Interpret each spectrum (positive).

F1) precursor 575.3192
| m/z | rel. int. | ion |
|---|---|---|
| 70.0652 | 33 | C4H8N+ |
| 86.0964 | 14 | C5H12N+ |
| 120.0807 | 88 | C8H10N+ |
| 121.0842 | 3 |  |
| 165.1023 | 52 | C9H13N2O+ |
| 166.1057 | 2 |  |
| 183.1495 | 5 | C10H19N2O+ |
| 187.1077 | 100 | C8H15N2O3+ |
| 188.1111 | 4 |  |
| 211.1441 | 7 | C11H19N2O2+ |
| 242.0806 | 6 | C14H12NO3+ |
| 248.1392 | 6 | C13H18N3O2+ |
| 259.1076 | 29 | C14H15N2O3+ |
| 276.1341 | 98 | C14H18N3O3+ |
| 277.1376 | 6 |  |
| 300.1914 | 12 | C14H26N3O4+ |
| 389.2186 | 4 | C20H29N4O4+ |
Tentative composition C28H43N6O7+. This ion alone may not settle the call. It comes off at 3.4 min.

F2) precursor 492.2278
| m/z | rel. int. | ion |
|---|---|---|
| 70.0653 | 31 | C4H8N+ |
| 72.0808 | 33 | C4H10N+ |
| 86.0965 | 46 | C5H12N+ |
| 104.0528 | 11 | C4H10NS+ |
| 106.0650 | 5 | C7H8N+ |
| 120.0808 | 13 | C8H10N+ |
| 130.0651 | 18 | C9H8N+ |
| 132.0809 | 4 | C9H10N+ |
| 136.0759 | 18 | C8H10NO+ |
| 144.0807 | 30 | C10H10N+ |
| 149.0710 | 100 | C8H9N2O+ |
| 159.0916 | 53 | C10H11N2+ |
| 170.0599 | 23 |  |
| 170.0964 | 18 | C12H12N+ |
| 175.1077 | 17 | C7H15N2O3+ |
| 178.0861 | 13 | C10H12NO2+ |
| 183.1497 | 4 | C10H19N2O+ |
| 184.1119 | 12 | C13H14N+ |
| 187.0871 | 9 | C11H11N2O+ |
| 199.1801 | 6 | C11H23N2O+ |
| 203.1210 | 22 | C9H19N2OS+ |
| 215.1392 | 4 | C10H19N2O3+ |
| 218.0997 | 56 | C13H16NS+ |
| 225.1017 | 13 |  |
| 229.1530 | 3 |  |
| 231.1157 | 13 | C10H19N2O2S+ |
| 235.1447 | 5 | C13H19N2O2+ |
| 242.1285 | 30 |  |
| 245.1110 | 9 | C14H17N2S+ |
| 249.1591 | 7 | C14H21N2O2+ |
| 263.1386 | 6 | C14H19N2O3+ |
| 273.1044 | 9 |  |
| 290.1321 | 61 | C15H20N3OS+ |
| 291.1338 | 3 |  |
| 301.0995 | 8 |  |
| 318.1269 | 18 | C16H20N3O2S+ |
Tentative composition C23H34N5O5S+. It comes off at 3.4 min.

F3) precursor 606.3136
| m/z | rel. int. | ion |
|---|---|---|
| 70.0652 | 54 | C4H8N+ |
| 86.0964 | 11 | C5H12N+ |
| 120.0807 | 19 | C8H10N+ |
| 183.1490 | 3 |  |
| 199.1076 | 5 | C9H15N2O3+ |
| 211.1440 | 4 | C11H19N2O2+ |
| 217.1181 | 100 | C9H17N2O4+ |
| 218.1215 | 3 |  |
| 249.1232 | 33 | C13H17N2O3+ |
| 277.1181 | 35 | C14H17N2O4+ |
| 330.2022 | 4 | C15H28N3O5+ |
Tentative composition C29H44N5O9+. It comes off at 3.4 min.

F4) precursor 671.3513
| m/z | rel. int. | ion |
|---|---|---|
| 70.0652 | 11 | C4H8N+ |
| 75.0554 | 8 | C2H7N2O+ |
| 86.0964 | 2 |  |
| 101.0710 | 3 |  |
| 129.0659 | 3 |  |
| 130.0650 | 4 |  |
| 159.0917 | 100 | C10H11N2+ |
| 160.0951 | 4 |  |
| 169.0608 | 15 | C7H9N2O3+ |
| 186.0873 | 88 | C7H12N3O3+ |
| 187.1075 | 33 | C8H15N2O3+ |
| 243.1088 | 3 |  |
| 254.1497 | 5 | C12H20N3O3+ |
| 255.1090 | 4 | C10H15N4O4+ |
| 255.1491 | 4 |  |
| 272.1757 | 12 | C16H22N3O+ |
| 327.1449 | 12 | C17H19N4O3+ |
| 337.1295 | 3 |  |
| 354.1555 | 3 |  |
| 355.1393 | 5 |  |
| 372.1664 | 27 | C18H22N5O4+ |
| 373.1697 | 2 |  |
| 485.2510 | 2 |  |
Likely formula C32H46N8O8 ([M+H]+, ion C32H47N8O8+). It comes off at 3.4 min.

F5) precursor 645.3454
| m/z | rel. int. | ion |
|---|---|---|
| 72.0808 | 6 | C4H10N+ |
| 86.0964 | 100 | C5H12N+ |
| 102.0548 | 3 |  |
| 132.1019 | 18 | C6H14NO2+ |
| 143.1178 | 12 | C7H15N2O+ |
| 157.0974 | 6 | C7H13N2O2+ |
| 171.1126 | 10 | C8H15N2O2+ |
| 199.0710 | 3 |  |
| 215.1385 | 4 | C10H19N2O3+ |
| 225.1596 | 4 |  |
| 227.0660 | 6 | C9H11N2O5+ |
| 243.1337 | 6 | C11H19N2O4+ |
| 245.0766 | 7 | C9H13N2O6+ |
| 247.1290 | 7 | C10H19N2O5+ |
| 270.1808 | 6 | C13H24N3O3+ |
| 294.1454 | 2 |  |
| 300.1549 | 3 |  |
| 358.1605 | 5 | C15H24N3O7+ |
| 371.2296 | 2 |  |
| 415.1821 | 2 |  |
Tentative composition C28H49N6O11+. It comes off at 3.4 min.
Possible structures for C28H48N6O11 [M+H]+ (probability): CC(C)CC(NC(=O)C(N)CCC(=O)O)C(=O)NC(C)C(=O)NC(C(=O)NC(C(=O)NC(CC(=O)O)C(=O)O)C(C)C)C(C)C 13%; CCC(C)C(NC(=O)C(NC(=O)C(CCC(=O)O)NC(=O)C(N)CC(C)C)C(C)C)C(=O)NC(CC(=O)O)C(=O)NCC(=O)O (in silico) 6%; not listed 81%

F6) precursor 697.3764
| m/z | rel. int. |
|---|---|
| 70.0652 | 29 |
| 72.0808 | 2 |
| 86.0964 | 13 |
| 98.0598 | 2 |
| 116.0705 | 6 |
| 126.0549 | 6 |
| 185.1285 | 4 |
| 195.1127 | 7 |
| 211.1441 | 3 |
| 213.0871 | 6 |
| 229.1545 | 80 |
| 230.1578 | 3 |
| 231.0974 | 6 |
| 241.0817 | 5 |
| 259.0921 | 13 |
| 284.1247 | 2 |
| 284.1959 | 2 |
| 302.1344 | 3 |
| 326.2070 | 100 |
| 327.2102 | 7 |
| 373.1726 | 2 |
Low-mass fragments fit 126.0549 C6H8NO2+, 116.0705 C5H10NO2+, 86.0964 C5H12N+, 70.0652 C4H8N+. Possible markers: 70.0652 (proline immonium). It comes off at 3.4 min.

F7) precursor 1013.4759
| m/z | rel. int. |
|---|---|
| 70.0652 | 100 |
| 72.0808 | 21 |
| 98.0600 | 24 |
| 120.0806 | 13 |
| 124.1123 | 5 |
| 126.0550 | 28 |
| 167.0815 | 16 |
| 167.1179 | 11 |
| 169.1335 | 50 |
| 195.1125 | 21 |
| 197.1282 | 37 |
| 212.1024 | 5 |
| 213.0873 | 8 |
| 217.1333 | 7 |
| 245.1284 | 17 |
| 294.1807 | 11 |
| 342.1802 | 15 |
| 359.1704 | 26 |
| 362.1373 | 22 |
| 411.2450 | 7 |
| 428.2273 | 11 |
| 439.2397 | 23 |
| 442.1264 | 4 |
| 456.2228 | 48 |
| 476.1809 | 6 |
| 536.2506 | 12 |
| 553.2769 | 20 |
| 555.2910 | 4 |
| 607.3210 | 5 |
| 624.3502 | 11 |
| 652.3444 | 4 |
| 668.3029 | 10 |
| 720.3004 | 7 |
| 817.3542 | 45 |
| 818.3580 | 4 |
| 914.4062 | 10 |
Low-mass fragments fit 169.1335 C9H17N2O+, 167.1179 C9H15N2O+, 167.0815 C8H11N2O2+, 126.0550 C6H8NO2+, 120.0806 C8H10N+, 98.0600 C5H8NO+, 72.0808 C4H10N+, 70.0652 C4H8N+. Possible markers: 70.0652 (proline immonium). It comes off at 3.5 min.

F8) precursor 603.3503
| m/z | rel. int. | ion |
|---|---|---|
| 70.0652 | 51 | C4H8N+ |
| 72.0808 | 14 | C4H10N+ |
| 84.0444 | 30 | C4H6NO+ |
| 86.0964 | 38 | C5H12N+ |
| 101.0709 | 100 | C4H9N2O+ |
| 120.0808 | 10 | C8H10N+ |
| 130.0649 | 2 |  |
| 136.0755 | 2 |  |
| 159.0918 | 5 | C10H11N2+ |
| 166.0863 | 28 | C9H12NO2+ |
| 180.1131 | 3 |  |
| 181.0971 | 9 | C9H13N2O2+ |
| 185.1648 | 53 | C10H21N2O+ |
| 201.1232 | 5 | C9H17N2O3+ |
| 208.1080 | 11 | C10H14N3O2+ |
| 209.0920 | 15 | C10H13N2O3+ |
| 213.1594 | 23 | C11H21N2O2+ |
| 228.1344 | 5 | C10H18N3O3+ |
| 230.1864 | 2 |  |
| 241.1335 | 3 |  |
| 244.1293 | 3 |  |
| 258.1602 | 7 | C15H20N3O+ |
| 263.1388 | 57 | C14H19N2O3+ |
| 264.1412 | 3 |  |
| 341.2175 | 4 |  |
| 373.1867 | 18 | C19H25N4O4+ |
| 384.1547 | 3 |  |
Tentative composition C30H47N6O7+. It comes off at 3.5 min.

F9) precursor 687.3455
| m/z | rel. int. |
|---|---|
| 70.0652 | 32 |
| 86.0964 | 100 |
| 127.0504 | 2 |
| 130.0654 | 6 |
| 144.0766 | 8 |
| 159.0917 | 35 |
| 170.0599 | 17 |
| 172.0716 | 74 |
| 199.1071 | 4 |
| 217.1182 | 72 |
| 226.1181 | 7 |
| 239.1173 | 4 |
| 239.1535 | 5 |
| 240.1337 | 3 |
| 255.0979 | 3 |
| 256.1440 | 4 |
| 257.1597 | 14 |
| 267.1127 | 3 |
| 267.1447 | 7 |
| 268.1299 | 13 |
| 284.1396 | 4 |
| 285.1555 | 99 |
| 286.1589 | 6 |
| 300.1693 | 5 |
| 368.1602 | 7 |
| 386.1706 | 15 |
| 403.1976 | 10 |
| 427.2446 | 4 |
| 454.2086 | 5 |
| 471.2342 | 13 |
Low-mass fragments fit 172.0716 C6H10N3O3+, 159.0917 C10H11N2+, 144.0766 C5H10N3O2+, 130.0654 C9H8N+, 86.0964 C5H12N+, 70.0652 C4H8N+. Possible markers: 159.0917 (tryptophan immonium), 86.0964 (leucine or isoleucine immonium), 70.0652 (proline immonium). It comes off at 3.5 min.

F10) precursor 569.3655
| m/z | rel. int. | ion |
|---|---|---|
| 70.0652 | 31 | C4H8N+ |
| 72.0808 | 2 |  |
| 86.0963 | 65 | C5H12N+ |
| 131.1178 | 18 | C6H15N2O+ |
| 169.1334 | 3 |  |
| 197.1283 | 5 | C10H17N2O2+ |
| 200.1390 | 2 |  |
| 208.0964 | 2 |  |
| 214.1547 | 4 | C10H20N3O2+ |
| 225.1231 | 18 | C11H17N2O3+ |
| 229.1544 | 77 | C11H21N2O3+ |
| 230.1577 | 3 |  |
| 242.1495 | 100 | C11H20N3O3+ |
| 243.1529 | 5 |  |
| 328.2225 | 6 | C16H30N3O4+ |
| 341.2178 | 4 |  |
Tentative composition C27H49N6O7+. It comes off at 3.5 min.

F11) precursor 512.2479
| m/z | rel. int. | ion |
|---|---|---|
| 70.0651 | 3 |  |
| 86.0964 | 4 |  |
| 155.0423 | 3 |  |
| 222.1212 | 10 | C9H17N3NaO2+ |
| 250.1158 | 3 |  |
| 268.1268 | 14 | C10H19N3NaO4+ |
| 285.1210 | 7 | C14H18N2NaO3+ |
| 347.1683 | 3 |  |
| 348.1524 | 7 | C15H23N3NaO5+ |
| 365.1793 | 100 | C15H26N4NaO5+ |
| 366.1822 | 6 |  |
| 495.2205 | 12 | C24H32N4NaO6+ (loss of NH3) |
| 512.2476 | 60 | precursor |
Likely formula C24H35N5O6 ([M+Na]+, ion C24H35N5NaO6+). This ion alone may not settle the call. It comes off at 3.5 min.

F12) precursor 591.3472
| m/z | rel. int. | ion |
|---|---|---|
| 179.0426 | 3 |  |
| 247.1052 | 5 | C11H16N2NaO3+ |
| 264.1313 | 4 |  |
| 282.1417 | 2 |  |
| 335.2049 | 15 | C15H28N4NaO3+ |
| 350.2060 | 5 |  |
| 363.1996 | 5 |  |
| 381.2106 | 10 | C16H30N4NaO5+ |
| 478.2633 | 99 | C21H37N5NaO6+ |
| 479.2657 | 9 |  |
| 591.3472 | 100 | precursor |
Tentative composition C27H48N6NaO7+. It comes off at 3.5 min.

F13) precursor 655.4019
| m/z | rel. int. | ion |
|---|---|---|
| 70.0652 | 32 | C4H8N+ |
| 86.0964 | 22 | C5H12N+ |
| 98.0600 | 2 |  |
| 102.0549 | 5 | C4H8NO2+ |
| 126.0548 | 2 |  |
| 183.1491 | 14 | C10H19N2O+ |
| 197.1282 | 2 |  |
| 199.1077 | 9 | C9H15N2O3+ |
| 199.1803 | 8 | C11H23N2O+ |
| 203.1389 | 5 | C9H19N2O3+ |
| 211.1439 | 21 | C11H19N2O2+ |
| 215.1386 | 4 |  |
| 227.1024 | 72 | C10H15N2O4+ |
| 227.1752 | 7 | C12H23N2O2+ |
| 228.1060 | 3 |  |
| 243.1337 | 6 | C11H19N2O4+ |
| 312.1919 | 8 | C15H26N3O4+ |
| 322.1753 | 4 | C16H24N3O4+ |
| 340.1864 | 100 | C16H26N3O5+ |
| 341.1893 | 6 |  |
| 425.2755 | 19 |  |
| 453.2707 | 18 | C22H37N4O6+ |
Likely formula C31H54N6O9 ([M+H]+, ion C31H55N6O9+). It comes off at 3.5 min.
Possible structures for C31H54N6O9 [M+H]+ (probability): CCC(C)C(NC(=O)C1CCCN1C(=O)C(CCC(=O)O)NC(=O)C(N)CC(C)C)C(=O)NC(CC(C)C)C(=O)NC(C)C(=O)O (in silico) 10%; CCC(C)C(N)C(=O)NC(CCC(=O)O)C(=O)NC(C)C(=O)N1CCCC1C(=O)NC(C(=O)NC(C(=O)O)C(C)CC)C(C)CC (in silico) 4%; not listed 86%

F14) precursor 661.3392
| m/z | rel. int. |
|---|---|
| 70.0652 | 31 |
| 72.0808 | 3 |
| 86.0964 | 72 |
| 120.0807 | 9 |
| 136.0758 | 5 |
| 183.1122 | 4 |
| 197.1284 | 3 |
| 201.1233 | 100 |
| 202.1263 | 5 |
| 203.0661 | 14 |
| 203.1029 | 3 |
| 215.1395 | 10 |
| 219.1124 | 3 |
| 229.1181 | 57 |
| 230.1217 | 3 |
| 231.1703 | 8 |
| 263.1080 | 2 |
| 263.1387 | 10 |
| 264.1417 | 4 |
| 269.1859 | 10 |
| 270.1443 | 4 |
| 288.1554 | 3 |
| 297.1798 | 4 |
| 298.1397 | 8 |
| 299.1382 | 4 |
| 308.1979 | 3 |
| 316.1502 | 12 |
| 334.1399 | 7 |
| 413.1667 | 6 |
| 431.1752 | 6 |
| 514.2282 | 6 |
Low-mass fragments fit 136.0758 C8H10NO+, 120.0807 C8H10N+, 86.0964 C5H12N+, 70.0652 C4H8N+. Possible markers: 86.0964 (leucine or isoleucine immonium), 70.0652 (proline immonium). It comes off at 3.6 min.

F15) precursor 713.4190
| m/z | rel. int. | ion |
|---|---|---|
| 70.0652 | 42 | C4H8N+ |
| 86.0964 | 62 | C5H12N+ |
| 116.0706 | 3 |  |
| 127.0865 | 5 | C6H11N2O+ |
| 143.1178 | 4 | C7H15N2O+ |
| 155.0815 | 100 | C7H11N2O2+ |
| 156.0855 | 2 |  |
| 171.1127 | 10 | C8H15N2O2+ |
| 183.1128 | 7 | C9H15N2O2+ |
| 183.1491 | 3 |  |
| 200.1393 | 9 | C9H18N3O2+ |
| 201.1231 | 4 |  |
| 211.1076 | 10 | C10H15N2O3+ |
| 211.1425 | 3 |  |
| 219.1338 | 19 | C9H19N2O4+ |
| 228.1342 | 77 | C10H18N3O3+ |
| 229.1376 | 3 |  |
| 240.1704 | 16 | C12H22N3O2+ |
| 258.1443 | 7 | C11H20N3O4+ |
| 268.1653 | 74 | C13H22N3O3+ |
| 269.1687 | 4 |  |
| 276.1552 | 8 | C11H22N3O5+ |
| 286.1752 | 3 |  |
| 296.1967 | 5 | C15H26N3O3+ |
| 325.1875 | 3 |  |
| 337.1868 | 2 |  |
| 341.2180 | 3 |  |
| 353.2541 | 4 |  |
| 355.1972 | 8 |  |
| 365.1819 | 2 |  |
| 373.2078 | 66 |  |
| 374.2116 | 4 |  |
| 381.2504 | 3 |  |
| 478.2654 | 3 |  |
| 486.2937 | 3 |  |
Tentative composition C32H57N8O10+. It comes off at 3.6 min.

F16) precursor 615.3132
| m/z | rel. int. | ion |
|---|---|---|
| 70.0652 | 91 | C4H8N+ |
| 72.0808 | 3 |  |
| 86.0964 | 2 |  |
| 116.0706 | 2 |  |
| 130.0650 | 4 | C9H8N+ |
| 141.1022 | 7 | C7H13N2O+ |
| 159.0917 | 3 |  |
| 169.0971 | 7 | C8H13N2O2+ |
| 188.0705 | 8 | C11H10NO2+ |
| 197.1286 | 3 |  |
| 205.0971 | 23 | C11H13N2O2+ |
| 215.1390 | 23 | C10H19N2O3+ |
| 225.1231 | 4 |  |
| 243.1337 | 10 | C11H19N2O4+ |
| 256.1444 | 2 |  |
| 273.1347 | 5 | C14H17N4O2+ |
| 301.1284 | 2 |  |
| 302.1498 | 100 | C16H20N3O3+ |
| 303.1526 | 7 |  |
| 373.1859 | 3 |  |
Tentative composition C30H43N6O8+. It comes off at 3.6 min.

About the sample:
Species named by the depositors: Mammalia
Instrument: Q Exactive
Study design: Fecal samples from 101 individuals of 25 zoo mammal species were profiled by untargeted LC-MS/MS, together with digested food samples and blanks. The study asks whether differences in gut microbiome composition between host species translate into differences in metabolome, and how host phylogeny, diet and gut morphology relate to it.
Method: LC-MS/MS, Q Exactive, DDA
Material: in vitro digested food
Extract: 50% methanol
Dataset: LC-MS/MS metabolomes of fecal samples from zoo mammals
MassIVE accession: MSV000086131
